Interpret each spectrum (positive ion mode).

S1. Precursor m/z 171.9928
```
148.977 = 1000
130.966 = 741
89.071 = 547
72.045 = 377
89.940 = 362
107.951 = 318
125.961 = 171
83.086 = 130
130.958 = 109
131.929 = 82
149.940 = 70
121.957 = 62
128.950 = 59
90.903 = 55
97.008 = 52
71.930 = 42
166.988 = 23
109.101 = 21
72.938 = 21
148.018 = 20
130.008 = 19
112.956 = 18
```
Reads as inorganic or metal-containing ion. Confidence 0.80. Eluted at 4.7 min.

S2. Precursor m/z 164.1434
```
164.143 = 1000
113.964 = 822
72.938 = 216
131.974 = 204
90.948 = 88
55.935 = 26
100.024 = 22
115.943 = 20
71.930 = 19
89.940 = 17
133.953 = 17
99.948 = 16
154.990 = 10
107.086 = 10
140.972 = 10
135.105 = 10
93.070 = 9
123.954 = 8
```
Reads as inorganic or metal-containing ion. Confidence 0.80. Eluted at 4.7 min.

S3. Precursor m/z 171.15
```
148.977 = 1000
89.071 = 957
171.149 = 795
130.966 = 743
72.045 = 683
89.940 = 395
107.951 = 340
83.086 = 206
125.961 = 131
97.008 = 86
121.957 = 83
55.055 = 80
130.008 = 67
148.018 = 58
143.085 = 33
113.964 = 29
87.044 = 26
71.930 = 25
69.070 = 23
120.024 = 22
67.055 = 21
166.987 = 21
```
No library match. Formula: undetermined. Fragments with one fitting formula: 89.071 C3H9N2O+, 83.086 C6H11+, 72.045 C3H6NO+, 55.055 C4H7+. Eluted at 4.7 min.

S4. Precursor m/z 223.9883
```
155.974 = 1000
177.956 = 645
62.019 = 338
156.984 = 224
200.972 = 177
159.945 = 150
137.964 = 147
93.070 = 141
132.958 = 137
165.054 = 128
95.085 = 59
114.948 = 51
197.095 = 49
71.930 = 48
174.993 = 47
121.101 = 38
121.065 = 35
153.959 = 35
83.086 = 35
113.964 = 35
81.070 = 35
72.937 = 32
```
Reads as inorganic or metal-containing ion. Confidence 0.80. Eluted at 4.7 min.

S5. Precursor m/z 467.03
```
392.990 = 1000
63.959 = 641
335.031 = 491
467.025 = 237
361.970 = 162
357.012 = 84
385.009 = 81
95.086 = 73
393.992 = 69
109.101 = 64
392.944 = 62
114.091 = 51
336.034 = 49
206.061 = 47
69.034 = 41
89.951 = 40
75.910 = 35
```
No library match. Formula: undetermined. Fragments with one fitting formula: 114.091 C6H12NO+, 109.101 C8H13+, 95.086 C7H11+. Eluted at 4.7 min.

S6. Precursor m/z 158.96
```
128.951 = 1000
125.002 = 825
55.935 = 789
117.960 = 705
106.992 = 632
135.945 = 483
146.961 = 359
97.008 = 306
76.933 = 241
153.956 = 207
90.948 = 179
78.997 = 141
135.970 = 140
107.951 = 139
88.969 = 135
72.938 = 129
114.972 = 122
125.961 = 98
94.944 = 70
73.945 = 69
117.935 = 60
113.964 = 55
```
Reads as inorganic or metal-containing ion. Confidence 0.80. Eluted at 4.7 min.

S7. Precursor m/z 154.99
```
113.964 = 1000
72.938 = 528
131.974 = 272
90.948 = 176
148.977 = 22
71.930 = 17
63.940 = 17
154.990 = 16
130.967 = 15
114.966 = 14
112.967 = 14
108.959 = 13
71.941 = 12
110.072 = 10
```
Reads as inorganic or metal-containing ion. Confidence 0.80. Eluted at 4.7 min.

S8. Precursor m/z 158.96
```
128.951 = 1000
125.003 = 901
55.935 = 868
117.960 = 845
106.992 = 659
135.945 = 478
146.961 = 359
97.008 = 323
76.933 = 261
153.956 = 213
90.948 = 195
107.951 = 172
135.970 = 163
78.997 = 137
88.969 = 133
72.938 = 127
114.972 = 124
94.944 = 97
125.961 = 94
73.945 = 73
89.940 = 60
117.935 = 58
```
Probably not a sample metabolite as such: calcium adduct ion, CaC4H2NO2Na+. Confidence 0.69. Eluted at 4.8 min.

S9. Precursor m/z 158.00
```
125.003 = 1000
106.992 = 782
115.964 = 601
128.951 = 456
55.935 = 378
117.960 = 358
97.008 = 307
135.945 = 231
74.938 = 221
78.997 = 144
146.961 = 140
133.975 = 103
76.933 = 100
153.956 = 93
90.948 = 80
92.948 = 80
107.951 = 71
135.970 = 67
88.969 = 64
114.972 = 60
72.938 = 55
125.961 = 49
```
Reads as inorganic or metal-containing ion. Confidence 0.80. Eluted at 4.8 min.

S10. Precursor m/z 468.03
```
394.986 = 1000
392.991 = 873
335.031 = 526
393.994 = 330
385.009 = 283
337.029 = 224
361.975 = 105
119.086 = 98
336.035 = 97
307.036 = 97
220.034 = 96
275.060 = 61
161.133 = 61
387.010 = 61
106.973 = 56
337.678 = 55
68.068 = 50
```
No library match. Formula: undetermined. Fragments with one fitting formula: 161.133 C12H17+, 119.086 C9H11+. Eluted at 4.8 min.

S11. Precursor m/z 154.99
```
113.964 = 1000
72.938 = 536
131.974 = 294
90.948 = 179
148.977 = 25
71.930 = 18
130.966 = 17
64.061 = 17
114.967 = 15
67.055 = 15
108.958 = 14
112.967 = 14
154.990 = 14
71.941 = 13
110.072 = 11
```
Reads as inorganic or metal-containing ion. Confidence 0.80. Eluted at 4.8 min.

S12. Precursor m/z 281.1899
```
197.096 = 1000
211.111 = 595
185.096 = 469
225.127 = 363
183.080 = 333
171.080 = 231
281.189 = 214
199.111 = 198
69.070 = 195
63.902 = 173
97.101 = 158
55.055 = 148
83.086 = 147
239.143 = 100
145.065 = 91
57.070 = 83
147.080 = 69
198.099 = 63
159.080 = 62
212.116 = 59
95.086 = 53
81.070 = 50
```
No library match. Formula: undetermined. Fragments with one fitting formula: 171.080 C12H11O+, 159.080 C11H11O+, 147.080 C10H11O+, 97.101 C7H13+, 95.086 C7H11+, 83.086 C6H11+, 81.070 C6H9+, 69.070 C5H9+, 57.070 C4H9+. Eluted at 4.8 min.

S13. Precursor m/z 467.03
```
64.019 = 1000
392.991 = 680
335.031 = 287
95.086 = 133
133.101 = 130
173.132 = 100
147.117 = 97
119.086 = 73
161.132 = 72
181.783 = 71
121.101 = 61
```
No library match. Formula: undetermined. Fragments with one fitting formula: 161.132 C12H17+, 147.117 C11H15+, 133.101 C10H13+, 119.086 C9H11+, 95.086 C7H11+. Eluted at 4.8 min.

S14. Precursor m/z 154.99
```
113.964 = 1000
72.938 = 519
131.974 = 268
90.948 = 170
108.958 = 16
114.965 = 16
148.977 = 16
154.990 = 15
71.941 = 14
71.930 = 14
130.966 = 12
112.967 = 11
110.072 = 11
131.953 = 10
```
Reads as inorganic or metal-containing ion. Confidence 0.80. Eluted at 4.9 min.

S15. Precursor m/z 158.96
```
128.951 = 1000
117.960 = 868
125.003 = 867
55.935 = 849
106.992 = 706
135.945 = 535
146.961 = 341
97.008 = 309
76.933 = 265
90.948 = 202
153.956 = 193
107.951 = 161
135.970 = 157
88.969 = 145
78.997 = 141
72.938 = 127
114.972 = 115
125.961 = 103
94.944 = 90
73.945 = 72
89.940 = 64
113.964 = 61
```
Probably not a sample metabolite as such: calcium adduct ion, CaC4H2NO2Na+. Confidence 0.69. Eluted at 4.9 min.

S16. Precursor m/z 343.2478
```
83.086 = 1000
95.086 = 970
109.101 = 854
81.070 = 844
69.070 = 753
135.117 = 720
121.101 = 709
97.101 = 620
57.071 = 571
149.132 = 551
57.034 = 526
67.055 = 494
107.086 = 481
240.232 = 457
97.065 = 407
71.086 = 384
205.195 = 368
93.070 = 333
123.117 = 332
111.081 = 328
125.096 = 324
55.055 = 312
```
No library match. Formula: undetermined. Fragments with one fitting formula: 149.132 C11H17+, 135.117 C10H15+, 123.117 C9H15+, 111.081 C7H11O+, 109.101 C8H13+, 107.086 C8H11+, 97.101 C7H13+, 97.065 C6H9O+, 95.086 C7H11+, 93.070 C7H9+, 83.086 C6H11+, 81.070 C6H9+, 71.086 C5H11+, 69.070 C5H9+, 55.055 C4H7+. Eluted at 4.9 min.

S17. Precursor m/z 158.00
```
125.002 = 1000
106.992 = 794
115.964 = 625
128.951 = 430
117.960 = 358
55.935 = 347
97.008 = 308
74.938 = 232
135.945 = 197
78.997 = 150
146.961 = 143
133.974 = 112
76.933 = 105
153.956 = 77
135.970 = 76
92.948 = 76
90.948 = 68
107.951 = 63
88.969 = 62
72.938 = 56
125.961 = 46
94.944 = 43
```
Reads as inorganic or metal-containing ion. Confidence 0.80. Eluted at 4.9 min.

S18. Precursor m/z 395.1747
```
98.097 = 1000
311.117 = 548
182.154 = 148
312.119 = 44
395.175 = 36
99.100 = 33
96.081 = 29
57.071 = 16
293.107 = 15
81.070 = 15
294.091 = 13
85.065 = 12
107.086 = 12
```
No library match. Formula: undetermined. Fragments with one fitting formula: 98.097 C6H12N+. Eluted at 4.9 min.

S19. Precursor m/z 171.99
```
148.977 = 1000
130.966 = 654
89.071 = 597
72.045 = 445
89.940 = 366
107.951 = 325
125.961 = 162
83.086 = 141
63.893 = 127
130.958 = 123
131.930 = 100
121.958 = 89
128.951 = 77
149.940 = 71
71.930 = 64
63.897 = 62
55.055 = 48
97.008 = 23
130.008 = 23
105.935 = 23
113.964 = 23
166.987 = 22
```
Reads as inorganic or metal-containing ion. Confidence 0.80. Eluted at 4.9 min.

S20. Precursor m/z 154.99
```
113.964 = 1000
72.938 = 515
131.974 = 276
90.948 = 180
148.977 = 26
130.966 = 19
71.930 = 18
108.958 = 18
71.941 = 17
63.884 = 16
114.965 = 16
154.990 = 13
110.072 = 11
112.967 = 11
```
Reads as inorganic or metal-containing ion. Confidence 0.80. Eluted at 4.9 min.

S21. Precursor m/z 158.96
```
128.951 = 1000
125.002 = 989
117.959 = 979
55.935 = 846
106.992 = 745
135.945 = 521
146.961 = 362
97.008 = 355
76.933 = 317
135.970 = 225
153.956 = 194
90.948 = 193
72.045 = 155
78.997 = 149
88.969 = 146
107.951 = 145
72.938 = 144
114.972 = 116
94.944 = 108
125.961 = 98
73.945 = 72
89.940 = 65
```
Probably not a sample metabolite as such: calcium adduct ion, CaC4H2NO2Na+. Confidence 0.69. Eluted at 4.9 min.

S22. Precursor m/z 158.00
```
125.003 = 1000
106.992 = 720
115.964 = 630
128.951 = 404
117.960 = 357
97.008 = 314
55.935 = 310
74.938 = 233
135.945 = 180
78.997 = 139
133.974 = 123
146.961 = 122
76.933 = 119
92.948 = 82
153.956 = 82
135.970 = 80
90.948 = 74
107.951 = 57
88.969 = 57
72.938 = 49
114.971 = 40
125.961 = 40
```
Reads as inorganic or metal-containing ion. Confidence 0.80. Eluted at 4.9 min.

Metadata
Organism or sample type: Euphorbiaceae
Mass spectrometer: Q-Exactive Plus
Preparation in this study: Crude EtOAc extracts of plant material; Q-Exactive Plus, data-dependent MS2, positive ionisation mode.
Method: Q-Exactive Plus, ddMS2, positive mode
Setting: New Caledonia
Extract: ethyl acetate
Material: plant crude extract
Data set: New Caledonian Euphorbiaceae part1
